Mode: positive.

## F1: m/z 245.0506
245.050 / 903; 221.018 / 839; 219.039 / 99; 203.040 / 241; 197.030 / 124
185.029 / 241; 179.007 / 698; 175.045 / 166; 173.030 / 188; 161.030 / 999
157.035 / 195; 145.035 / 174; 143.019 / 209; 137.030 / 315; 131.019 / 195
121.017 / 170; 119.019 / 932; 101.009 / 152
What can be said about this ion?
Neutral losses: C2H2O to 203.040, C2H4O2 to 185.029. Energy setting: 27.5.

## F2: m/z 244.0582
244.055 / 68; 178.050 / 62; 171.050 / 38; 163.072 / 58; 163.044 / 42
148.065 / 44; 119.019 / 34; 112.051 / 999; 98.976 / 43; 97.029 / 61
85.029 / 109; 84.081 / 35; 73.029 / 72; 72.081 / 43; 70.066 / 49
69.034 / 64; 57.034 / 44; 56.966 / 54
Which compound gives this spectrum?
By mass alone: 112.051 C4H6N3O+, 97.029 C5H5O2+, 85.029 C4H5O2+, 73.029 C3H5O2+. Energy setting: 27.5.

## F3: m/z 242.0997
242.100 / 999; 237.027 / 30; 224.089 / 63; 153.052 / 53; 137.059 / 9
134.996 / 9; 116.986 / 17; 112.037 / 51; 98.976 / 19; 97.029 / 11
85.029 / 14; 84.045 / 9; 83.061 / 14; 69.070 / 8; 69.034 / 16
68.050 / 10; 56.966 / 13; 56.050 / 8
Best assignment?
[M+Na]+ of C9H17NO5; best candidate, uncertain: pantothenic acid, CC(C)(CO)C(O)C(=O)NCCC(=O)O. (p = 0.56). Energy setting: 27.5.
Fragment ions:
- 242.100 = C9H17NNaO5+ precursor
- 224.089 = C9H15NNaO4+ (H2O lost)
- 153.052 = C6H10NaO3+ (C3H7NO2 lost)
- 137.059 = C8H9O2+
- 112.037 = C3H7NNaO2+
- 97.029 = C5H5O2+
- 85.029 = C4H5O2+
- 84.045 = C4H6NO+
- 69.070 = C5H9+
- 69.034 = C4H5O+
- 68.050 = C4H6N+
- 56.050 = C3H6N+
Ranked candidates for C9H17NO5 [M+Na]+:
- pantothenic acid, CC(C)(CO)C(O)C(=O)NCCC(=O)O (0.56)
- 2-[(2,4-dihydroxy-3,3-dimethylbutanoyl)amino]propanoic acid, CC(NC(=O)C(O)C(C)(C)CO)C(=O)O (0.03)
- something else (0.41)

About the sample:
Source given for the study: Michelia maudiae
Instrument: Q Exactive
Title: Reference metabolome of Michelia maudiae, several tissues, redundant spectra removed
